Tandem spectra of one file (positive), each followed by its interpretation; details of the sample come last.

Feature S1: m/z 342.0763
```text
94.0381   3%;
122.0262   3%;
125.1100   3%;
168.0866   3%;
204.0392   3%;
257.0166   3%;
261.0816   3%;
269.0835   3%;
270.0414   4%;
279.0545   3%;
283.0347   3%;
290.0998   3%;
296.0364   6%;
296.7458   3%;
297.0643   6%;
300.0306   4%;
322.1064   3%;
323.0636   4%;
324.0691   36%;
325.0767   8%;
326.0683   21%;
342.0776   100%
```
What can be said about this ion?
Likely alpha-Hydroxymidazolam, OCc1ncc2n1-c1ccc(Cl)cc1C(c1ccccc1F)=NC2 or a close isomer (C18H13ClFN3O, [M+H]+). (p = 0.74). Observed at 7.1 min.
Ranked candidates for C18H13ClFN3O [M+H]+: alpha-Hydroxymidazolam, OCc1ncc2n1-c1ccc(Cl)cc1C(c1ccccc1F)=NC2 0.43; 4-hydroxymidazolam, Cc1ncc2n1-c1ccc(Cl)cc1C(c1ccccc1F)=NC2O 0.23; other 0.34
Assigned peaks: m/z 257.0166 C15H7ClFO+ (C3H7N3 lost); m/z 261.0816 C17H10FN2+ (CH4ClNO lost); m/z 269.0835 C16H14ClN2+ (C2FNO lost); m/z 270.0414 C14H9ClN3O+ (C4H5F lost); m/z 296.0364 C16H8ClFN3+ (C2H6O lost); m/z 297.0643 C16H12ClN3O+•; m/z 300.0306 C15H8ClFN3O+ (C3H6 lost); m/z 324.0691 C18H12ClFN3+ (H2O lost); m/z 325.0767 C18H13ClFN3+•; m/z 342.0776 precursor

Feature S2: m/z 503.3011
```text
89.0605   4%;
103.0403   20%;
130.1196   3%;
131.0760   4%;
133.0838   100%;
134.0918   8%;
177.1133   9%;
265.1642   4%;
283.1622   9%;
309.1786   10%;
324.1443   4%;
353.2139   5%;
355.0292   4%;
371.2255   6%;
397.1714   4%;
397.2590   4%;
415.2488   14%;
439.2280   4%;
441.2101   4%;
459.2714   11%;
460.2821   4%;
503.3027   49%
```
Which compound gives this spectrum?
Composition C22H47O12+; not identified further. Much of the strong signal is not assigned to this ion. Observed at 6.1 min.

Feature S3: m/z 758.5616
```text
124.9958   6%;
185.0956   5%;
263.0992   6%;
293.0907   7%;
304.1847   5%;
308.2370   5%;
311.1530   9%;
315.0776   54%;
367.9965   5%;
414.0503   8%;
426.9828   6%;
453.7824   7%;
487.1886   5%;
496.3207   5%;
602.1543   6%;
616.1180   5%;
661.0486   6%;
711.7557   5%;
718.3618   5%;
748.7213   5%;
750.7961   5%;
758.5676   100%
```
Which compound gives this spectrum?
Best ion formula, uncertain: C42H81NO8P+. Observed at 7.2 min.

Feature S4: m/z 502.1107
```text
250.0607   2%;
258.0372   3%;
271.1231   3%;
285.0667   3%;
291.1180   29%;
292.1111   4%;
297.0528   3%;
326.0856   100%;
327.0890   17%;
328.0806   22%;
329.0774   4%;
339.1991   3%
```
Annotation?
[M+H]+ of C24H21ClFN3O6; best candidate, uncertain: Cc1n2c(c[n+]1C1OC(C(=O)[O-])C(O)C(O)C1O)CN=C(c1ccccc1F)c1cc(Cl)ccc1-2. (p = 0.65). Observed at 6.8 min.
Ranked candidates for C24H21ClFN3O6 [M+H]+: Cc1n2c(c[n+]1C1OC(C(=O)[O-])C(O)C(O)C1O)CN=C(c1ccccc1F)c1cc(Cl)ccc1-2 0.65; other 0.35
Assigned peaks: m/z 291.1180 C20H16FO+

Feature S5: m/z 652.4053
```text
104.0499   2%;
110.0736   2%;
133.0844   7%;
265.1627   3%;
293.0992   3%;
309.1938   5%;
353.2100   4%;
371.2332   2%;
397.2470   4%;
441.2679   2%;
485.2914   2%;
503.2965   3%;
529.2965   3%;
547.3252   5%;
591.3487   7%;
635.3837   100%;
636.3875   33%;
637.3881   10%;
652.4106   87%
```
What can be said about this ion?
Best ion formula, uncertain: C28H62NO15+. The call may need more than this one scan. (p = 0.66). Observed at 6.3 min.
Ranked candidates for C28H58O15 [M+NH4]+: HO-PEG14-OH, OCCOCCOCCOCCOCCOCCOCCOCCOCCOCCOCCOCCOCCOCCO 0.48; other 0.52
Assigned peaks: m/z 133.0844 C6H13O3+; m/z 353.2100 C23H29O3+; m/z 635.3837 C28H59O15+ (NH3 lost); m/z 652.4106 precursor

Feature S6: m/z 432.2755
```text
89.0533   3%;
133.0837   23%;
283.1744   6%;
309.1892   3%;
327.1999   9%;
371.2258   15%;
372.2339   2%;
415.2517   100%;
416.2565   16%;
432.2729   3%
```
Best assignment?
[M+NH4]+ of C18H38O10, probably Nonaethylene glycol, OCCOCCOCCOCCOCCOCCOCCOCCOCCO. (p = 0.84). Observed at 5.8 min.
Ranked candidates for C18H38O10 [M+NH4]+: Nonaethylene glycol, OCCOCCOCCOCCOCCOCCOCCOCCOCCO 0.84; other 0.16
Assigned peaks: m/z 283.1744 C12H27O7+ from *OCCOCCOCCOCCOCCOCCO; m/z 327.1999 C14H31O8+ from *OCCOCCOCCOCCOCCOCCOCCO; m/z 371.2258 C16H35O9+ from *OCCOCCOCCOCCOCCOCCOCCOCCO; m/z 415.2517 C18H39O10+ (NH3 lost)

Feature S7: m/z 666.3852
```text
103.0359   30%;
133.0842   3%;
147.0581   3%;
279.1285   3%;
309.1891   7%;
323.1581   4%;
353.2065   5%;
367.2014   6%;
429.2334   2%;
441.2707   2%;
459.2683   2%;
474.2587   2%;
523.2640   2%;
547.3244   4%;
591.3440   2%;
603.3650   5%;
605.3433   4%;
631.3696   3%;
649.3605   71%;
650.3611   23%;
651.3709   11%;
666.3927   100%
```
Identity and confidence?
Best ion formula, uncertain: C28H60NO16+. (p = 0.53). Observed at 6.4 min.
Assigned peaks: m/z 133.0842 C6H13O3+; m/z 309.1891 C14H29O7+; m/z 649.3605 C28H57O16+ (NH3 lost); m/z 666.3927 precursor

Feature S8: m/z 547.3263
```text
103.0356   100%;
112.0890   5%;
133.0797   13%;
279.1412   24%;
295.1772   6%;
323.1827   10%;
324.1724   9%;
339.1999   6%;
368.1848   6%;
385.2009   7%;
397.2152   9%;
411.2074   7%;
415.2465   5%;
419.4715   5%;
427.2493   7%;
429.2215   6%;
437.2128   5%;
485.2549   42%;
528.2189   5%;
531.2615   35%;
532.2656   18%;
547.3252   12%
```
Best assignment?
Best ion formula, uncertain: C24H51O13+. This scan alone may not settle the call. Much of the strong signal is not assigned to this ion. Observed at 6.3 min.

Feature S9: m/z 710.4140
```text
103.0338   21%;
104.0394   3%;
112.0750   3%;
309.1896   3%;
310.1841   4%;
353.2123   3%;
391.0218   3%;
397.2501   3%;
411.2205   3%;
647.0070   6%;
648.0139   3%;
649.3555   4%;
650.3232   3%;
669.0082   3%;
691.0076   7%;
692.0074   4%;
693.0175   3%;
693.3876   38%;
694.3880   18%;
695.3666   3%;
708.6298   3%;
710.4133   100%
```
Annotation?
Precursor loses NH3 to 693.3876. Formula: undetermined. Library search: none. Observed at 6.5 min.

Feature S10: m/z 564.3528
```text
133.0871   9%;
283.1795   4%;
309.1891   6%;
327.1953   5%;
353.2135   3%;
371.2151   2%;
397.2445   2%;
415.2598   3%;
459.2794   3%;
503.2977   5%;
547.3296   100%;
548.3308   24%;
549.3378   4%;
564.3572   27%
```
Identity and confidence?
Best ion formula, uncertain: C24H54NO13+. Another ion of the same compound would help confirm this. (p = 0.61). Observed at 6.1 min.
Assigned peaks: m/z 309.1891 C14H29O7+; m/z 547.3296 C24H51O13+ (NH3 lost); m/z 564.3572 precursor

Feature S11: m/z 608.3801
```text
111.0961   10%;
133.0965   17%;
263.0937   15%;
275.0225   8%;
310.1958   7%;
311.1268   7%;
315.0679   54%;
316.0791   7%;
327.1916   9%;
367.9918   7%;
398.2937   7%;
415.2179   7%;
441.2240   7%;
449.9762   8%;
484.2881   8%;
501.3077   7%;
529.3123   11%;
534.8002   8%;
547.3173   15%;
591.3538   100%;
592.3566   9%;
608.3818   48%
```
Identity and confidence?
Precursor loses NH3 to 591.3538. Formula: undetermined. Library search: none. Observed at 6.6 min.

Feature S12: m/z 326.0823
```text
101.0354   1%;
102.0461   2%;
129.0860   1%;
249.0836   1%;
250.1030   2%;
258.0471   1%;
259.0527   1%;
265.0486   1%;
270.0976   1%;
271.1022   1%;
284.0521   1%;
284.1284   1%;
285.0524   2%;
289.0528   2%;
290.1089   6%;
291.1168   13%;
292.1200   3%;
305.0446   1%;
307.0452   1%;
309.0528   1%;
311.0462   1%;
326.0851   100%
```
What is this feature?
[M+H]+ of C18H13ClFN3; best candidate, uncertain: Midazolam, Cc1ncc2n1-c1ccc(Cl)cc1C(c1ccccc1F)=NC2. (p = 0.60). Observed at 7.1 min.
Ranked candidates for C18H13ClFN3 [M+H]+: Midazolam, Cc1ncc2n1-c1ccc(Cl)cc1C(c1ccccc1F)=NC2 0.60; Cc1cc2n(n1)-c1ccc(Cl)cc1C(c1ccccc1F)=NC2 (in silico) 0.04; other 0.36
Assigned peaks: m/z 102.0461 C3H5FN3+; m/z 250.1030 C17H13FN+ (CHClN2 lost); m/z 258.0471 C15H10ClFN+ (C3H4N2 lost); m/z 290.1089 C18H13FN3+ (HCl lost); m/z 291.1168 C18H14FN3+•; m/z 326.0851 precursor

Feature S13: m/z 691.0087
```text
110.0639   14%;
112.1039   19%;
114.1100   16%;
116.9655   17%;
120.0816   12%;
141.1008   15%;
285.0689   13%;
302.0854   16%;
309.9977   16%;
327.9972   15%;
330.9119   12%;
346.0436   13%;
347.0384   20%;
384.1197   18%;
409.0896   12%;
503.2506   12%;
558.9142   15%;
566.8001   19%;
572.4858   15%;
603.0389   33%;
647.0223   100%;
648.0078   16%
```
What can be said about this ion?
Precursor loses HNCO to 648.0078, CO2 to 647.0223. Formula: undetermined. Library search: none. Observed at 6.9 min.

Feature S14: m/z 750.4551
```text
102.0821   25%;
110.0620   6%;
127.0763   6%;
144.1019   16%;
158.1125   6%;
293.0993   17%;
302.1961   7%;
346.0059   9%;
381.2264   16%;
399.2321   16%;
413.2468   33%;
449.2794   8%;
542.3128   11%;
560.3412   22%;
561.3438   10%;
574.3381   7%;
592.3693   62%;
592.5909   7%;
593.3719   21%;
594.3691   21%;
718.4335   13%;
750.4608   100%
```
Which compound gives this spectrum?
Precursor loses CH4O to 718.4335. Fragments with one fitting formula: 144.1019 C7H14NO2+. Formula: undetermined. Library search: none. Observed at 7.0 min.

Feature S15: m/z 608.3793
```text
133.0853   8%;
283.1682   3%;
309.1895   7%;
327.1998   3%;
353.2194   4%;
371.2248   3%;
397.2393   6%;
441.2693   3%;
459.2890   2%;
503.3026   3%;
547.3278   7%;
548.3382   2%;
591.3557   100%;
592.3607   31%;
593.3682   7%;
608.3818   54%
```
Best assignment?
[M+NH4]+ of C26H54O14, probably HO-PEG13-OH, OCCOCCOCCOCCOCCOCCOCCOCCOCCOCCOCCOCCOCCO. (p = 0.75). Observed at 6.3 min.
Ranked candidates for C26H54O14 [M+NH4]+: HO-PEG13-OH, OCCOCCOCCOCCOCCOCCOCCOCCOCCOCCOCCOCCOCCO 0.75; other 0.25
Assigned peaks: m/z 133.0853 C6H13O3+ from *CCOCCOCCO; m/z 309.1895 C14H29O7+ from *CCOCCOCCOCCOCCOCCOCCO; m/z 547.3278 C24H51O13+ from *OCCOCCOCCOCCOCCOCCOCCOCCOCCOCCOCCOCCO; m/z 591.3557 C26H55O14+ (NH3 lost)

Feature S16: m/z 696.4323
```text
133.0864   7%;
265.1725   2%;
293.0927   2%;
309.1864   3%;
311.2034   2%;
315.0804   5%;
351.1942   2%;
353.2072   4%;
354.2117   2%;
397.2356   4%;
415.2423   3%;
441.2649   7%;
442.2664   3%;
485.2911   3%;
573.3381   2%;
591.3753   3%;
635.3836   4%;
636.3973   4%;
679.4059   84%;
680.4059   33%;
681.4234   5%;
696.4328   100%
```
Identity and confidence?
Best ion formula, uncertain: C30H66NO16+. (p = 0.68). Observed at 6.4 min.
Assigned peaks: m/z 133.0864 C6H13O3+; m/z 353.2072 C23H29O3+; m/z 635.3836 C28H59O15+ (C2H7NO lost); m/z 679.4059 C30H63O16+ (NH3 lost); m/z 680.4059 C29H62NO16+ (CH4 lost); m/z 696.4328 precursor

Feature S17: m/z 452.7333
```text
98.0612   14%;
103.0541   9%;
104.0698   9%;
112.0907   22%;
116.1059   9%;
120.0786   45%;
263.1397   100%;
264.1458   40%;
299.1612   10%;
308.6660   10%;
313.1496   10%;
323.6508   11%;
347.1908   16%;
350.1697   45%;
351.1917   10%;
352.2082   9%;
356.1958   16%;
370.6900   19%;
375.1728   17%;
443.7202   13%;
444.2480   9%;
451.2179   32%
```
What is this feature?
Fragments with one fitting formula: 104.0698 C4H10NO2+, 103.0541 C8H7+. Formula: undetermined. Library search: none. Observed at 6.3 min.

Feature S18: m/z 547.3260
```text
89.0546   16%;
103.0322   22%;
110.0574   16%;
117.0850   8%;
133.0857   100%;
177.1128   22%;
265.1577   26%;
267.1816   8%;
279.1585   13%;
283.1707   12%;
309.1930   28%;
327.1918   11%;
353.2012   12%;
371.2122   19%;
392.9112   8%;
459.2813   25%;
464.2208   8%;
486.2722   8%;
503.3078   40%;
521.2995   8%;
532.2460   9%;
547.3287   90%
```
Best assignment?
[M+H]+ of C24H50O13, probably dodecaethylene glycol, OCCOCCOCCOCCOCCOCCOCCOCCOCCOCCOCCOCCO. Observed at 6.2 min.

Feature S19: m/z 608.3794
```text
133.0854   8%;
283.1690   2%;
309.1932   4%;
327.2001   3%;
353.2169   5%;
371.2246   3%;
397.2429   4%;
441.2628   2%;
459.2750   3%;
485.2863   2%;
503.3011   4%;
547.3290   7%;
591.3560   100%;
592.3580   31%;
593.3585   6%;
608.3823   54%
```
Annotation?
[M+NH4]+ of C26H54O14, probably HO-PEG13-OH, OCCOCCOCCOCCOCCOCCOCCOCCOCCOCCOCCOCCOCCO. (p = 0.75). Observed at 6.3 min.
Ranked candidates for C26H54O14 [M+NH4]+: HO-PEG13-OH, OCCOCCOCCOCCOCCOCCOCCOCCOCCOCCOCCOCCOCCO 0.75; other 0.25
Assigned peaks: m/z 133.0854 C6H13O3+ from *CCOCCOCCO; m/z 503.3011 C22H47O12+ from *OCCOCCOCCOCCOCCOCCOCCOCCOCCOCCOCCO; m/z 547.3290 C24H51O13+ from *OCCOCCOCCOCCOCCOCCOCCOCCOCCOCCOCCOCCO; m/z 591.3560 C26H55O14+ (NH3 lost); m/z 608.3823 precursor

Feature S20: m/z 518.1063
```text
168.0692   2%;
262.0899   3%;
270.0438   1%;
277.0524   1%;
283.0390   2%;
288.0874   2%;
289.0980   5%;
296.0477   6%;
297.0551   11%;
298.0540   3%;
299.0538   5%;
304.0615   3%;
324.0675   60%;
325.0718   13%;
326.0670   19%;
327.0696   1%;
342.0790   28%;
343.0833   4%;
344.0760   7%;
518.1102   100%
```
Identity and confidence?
Tentatively 1-hydroxymidazolam beta-glucuronide, O=C(O)C1OC(OCc2ncc3n2-c2ccc(Cl)cc2C(c2ccccc2F)=NC3)C(O)C(O)C1O or a related isomer (C24H21ClFN3O7, [M+H]+). (p = 0.65). Observed at 6.7 min.
Ranked candidates for C24H21ClFN3O7 [M+H]+: 1-hydroxymidazolam beta-glucuronide, O=C(O)C1OC(OCc2ncc3n2-c2ccc(Cl)cc2C(c2ccccc2F)=NC3)C(O)C(O)C1O 0.65; 4-hydroxymidazolam beta-glucuronide, Cc1ncc2n1-c1ccc(Cl)cc1C(c1ccccc1F)=NC2OC1OC(C(=O)O)C(O)C(O)C1O 0.05; other 0.30
Assigned peaks: m/z 262.0899 C10H16NO7+; m/z 342.0790 C18H14ClFN3O+ (C6H8O6 lost); m/z 518.1102 precursor

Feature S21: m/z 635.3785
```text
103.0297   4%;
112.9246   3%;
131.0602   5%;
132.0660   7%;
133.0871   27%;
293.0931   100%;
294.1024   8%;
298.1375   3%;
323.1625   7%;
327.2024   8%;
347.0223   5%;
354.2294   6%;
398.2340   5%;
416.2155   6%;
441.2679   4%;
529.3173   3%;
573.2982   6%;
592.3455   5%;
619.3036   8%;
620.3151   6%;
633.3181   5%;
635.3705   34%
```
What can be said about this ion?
Best ion formula, uncertain: C28H59O15+. This scan alone may not settle the call. Much of the strong signal is not assigned to this ion. Observed at 6.4 min.

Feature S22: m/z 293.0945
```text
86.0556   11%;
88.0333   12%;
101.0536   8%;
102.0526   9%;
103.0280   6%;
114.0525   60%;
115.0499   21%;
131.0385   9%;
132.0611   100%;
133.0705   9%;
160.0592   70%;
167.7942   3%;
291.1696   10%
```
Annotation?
Best ion formula, uncertain: C10H17N2O8+. This scan alone may not settle the call. Observed at 6.9 min.

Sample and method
Organism or sample type: Homo sapiens
Acquired on: micrOTOF-Q II
Study design: Metabolomics and lipidomics of cells infected with SARS-CoV-2 to find biomarkers of the inflammatory condition.
Sample metadata: method: HPLC-MS, micrOTOF-Q II
Data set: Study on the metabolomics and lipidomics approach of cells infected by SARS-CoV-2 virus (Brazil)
